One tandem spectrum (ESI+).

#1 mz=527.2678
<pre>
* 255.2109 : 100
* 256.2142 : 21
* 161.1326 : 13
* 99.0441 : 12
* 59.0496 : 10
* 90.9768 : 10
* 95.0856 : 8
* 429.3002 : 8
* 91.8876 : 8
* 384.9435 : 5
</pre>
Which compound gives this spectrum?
By mass alone: 161.1326 C12H17+, 99.0441 C5H7O2+, 95.0856 C7H11+, 59.0496 C3H7O+. Formula: undetermined. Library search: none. Eluted at 4.8 min.
